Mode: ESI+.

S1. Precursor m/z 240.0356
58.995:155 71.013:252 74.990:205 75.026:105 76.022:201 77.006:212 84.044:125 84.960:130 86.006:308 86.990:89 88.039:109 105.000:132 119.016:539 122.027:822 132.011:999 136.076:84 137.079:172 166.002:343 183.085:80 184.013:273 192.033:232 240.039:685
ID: Precursor loses CH4S to 192.033. Tentative formulas, best first: C7H14NO4S2+ 0.81. The first would be C7H13NO4S2 as [M+H]+. Assuming C7H14NO4S2+: fragment formulas: 192.033 C6H10NO4S+, 132.011 C4H6NO2S+, 122.027 C3H8NO2S+, 119.016 C4H7O2S+, 105.000 C3H5O2S+, 88.039 C3H6NO2+, 86.990 C3H3OS+, 86.006 C3H4NS+, 84.044 C4H6NO+, 77.006 C2H5OS+, 76.022 C2H6NS+, 75.026 C3H7S+, 74.990 C2H3OS+, 71.013 C3H3O2+, 58.995 C2H3S+. RT 0.6 min.

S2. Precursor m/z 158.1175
56.050:214[C3H6N+] 69.070:108[C5H9+ (loss of C3H7NO2)] 70.065:478[C4H8N+ (loss of C4H8O2)] 72.081:46[C4H10N+ (loss of C4H6O2)] 74.024:40[C2H4NO2+ (loss of C6H12)] 84.044:90[C4H6NO+ (loss of C4H10O)] 84.081:999[C5H10N+ (loss of C3H6O2)] 84.960:356 86.096:161[C5H12N+ (loss of C3H4O2)] 98.060:109[C5H8NO+ (loss of C3H8O)] 102.055:113[C4H8NO2+ (loss of C4H8)] 110.071:113 112.076:316[C6H10NO+ (loss of C2H6O)] 112.087:209 112.112:745[C7H14N+ (loss of CH2O2)] 116.071:105[C5H10NO2+ (loss of C3H6)] 130.035:82 130.065:48 140.071:53 158.117:584[C8H16NO2+ precursor]
ID: Ion C8H16NO2+, likely [M+H]+ of C8H15NO2; structure open. RT 0.6 min.

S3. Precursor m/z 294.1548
84.044:156[C4H6NO+] 84.081:131[C5H10N+] 86.096:332[C5H12N+] 87.032:100 88.039:377[C3H6NO2+] 97.029:108[C5H5O2+] 112.039:75[C5H6NO2+] 120.081:708[C8H10N+] 127.039:74[C6H7O3+] 128.107:69[C7H14NO+] 130.050:240[C5H8NO3+] 132.102:158[C6H14NO2+] 144.102:162[C7H14NO2+] 147.076:267 150.058:75 169.094:74 212.128:131[C11H18NO3+ (loss of CH6O4)] 230.139:431[C11H20NO4+ (loss of CH2O2 + H2O)] 234.061:98 248.149:87[C11H22NO5+ (loss of CH2O2)] 258.134:384[C12H20NO5+ (loss of 2 H2O)] 276.144:999[C12H22NO6+ (loss of H2O)]
ID: Ion C12H24NO7+, likely [M+H]+ of C12H23NO7; structure open. RT 0.6 min.
Chance of each structure for C12H23NO7 [M+H]+: CC(C)CC(NC(C=O)C(O)C(O)C(O)CO)C(=O)O: 0.07; CC(C)CC(NCC(=O)C(O)C(O)C(O)CO)C(=O)O: 0.06; something else: 0.87

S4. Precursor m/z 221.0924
56.050:52[C3H6N+] 60.045:65[C2H6NO+] 72.081:73 74.060:136[C3H8NO+] 82.014:68 86.096:75 94.065:45[C6H8N+] 100.024:75 110.071:77 130.065:488[C9H8N+ (loss of C2H5NO3)] 132.044:325[C8H6NO+ (loss of C3H7NO2)] 133.034:42 150.058:71 157.076:248[C10H9N2+ (loss of CH2O2 + H2O)] 158.060:697[C10H8NO+ (loss of CH5NO2)] 161.030:89 175.087:999[C10H11N2O+ (loss of CH2O2)] 179.981:139 202.970:47 203.081:78[C11H11N2O2+ (loss of H2O)] 204.065:41[C11H10NO3+ (loss of NH3)] 221.092:373[C11H13N2O3+ precursor]
ID: Tentatively Oxindolylalanine, NC(CC1C(=O)Nc2ccccc21)C(=O)O (C11H12N2O3, [M+H]+). RT 0.7 min.
Chance of each structure for C11H12N2O3 [M+H]+: Oxindolylalanine, NC(CC1C(=O)Nc2ccccc21)C(=O)O: 0.61; O=C(O)C1CC2c3ccccc3NOC2N1: 0.04; 2-(3-amino-2-oxo-3,4-dihydro-1H-quinolin-4-yl)acetic acid, NC1C(=O)Nc2ccccc2C1CC(=O)O: 0.04; O=C(O)C1CC2(O)c3ccccc3NC2N1: 0.03; something else: 0.28

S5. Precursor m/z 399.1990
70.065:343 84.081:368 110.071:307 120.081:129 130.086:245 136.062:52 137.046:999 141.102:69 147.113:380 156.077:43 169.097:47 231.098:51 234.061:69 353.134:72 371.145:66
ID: Fragments with one fitting formula: 147.113 C6H15N2O2+, 141.102 C7H13N2O+, 137.046 C5H5N4O+, 136.062 C5H6N5+, 130.086 C6H12NO2+, 120.081 C8H10N+, 110.071 C5H8N3+, 84.081 C5H10N+, 70.065 C4H8N+. Tentative formulas, best first: C16H27N6O6+ 0.22. RT 0.6 min.

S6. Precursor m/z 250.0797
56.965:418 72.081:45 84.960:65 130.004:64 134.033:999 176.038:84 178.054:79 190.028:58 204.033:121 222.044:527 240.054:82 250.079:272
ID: Composition C9H13N3NaO4+; not identified further. A better scan would help confirm this. RT 0.6 min.

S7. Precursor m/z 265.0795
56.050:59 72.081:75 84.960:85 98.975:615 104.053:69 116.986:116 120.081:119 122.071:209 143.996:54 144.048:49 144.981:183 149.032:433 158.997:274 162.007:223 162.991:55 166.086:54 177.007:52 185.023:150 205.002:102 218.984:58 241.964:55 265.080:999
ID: Composition C10H14N2NaO5+; not identified further. RT 0.6 min.

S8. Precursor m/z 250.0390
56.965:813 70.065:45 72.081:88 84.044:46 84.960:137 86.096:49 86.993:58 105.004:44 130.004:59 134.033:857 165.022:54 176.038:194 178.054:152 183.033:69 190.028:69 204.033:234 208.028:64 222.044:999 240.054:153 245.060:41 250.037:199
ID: Precursor loses CO to 222.044, CH2O2 to 204.033, C2H2O3 to 176.038. Fragments with one fitting formula: 72.081 C4H10N+. RT 0.6 min.

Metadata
Sample origin: Mus musculus
Mass spectrometer: Q Exactive
Treatment: Trypanosoma cruzi infection
Method: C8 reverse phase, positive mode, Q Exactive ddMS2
Material: small intestine contents
Time: 12 days post infection
Study: Mice GIMap Small-Intestine Positive
MassIVE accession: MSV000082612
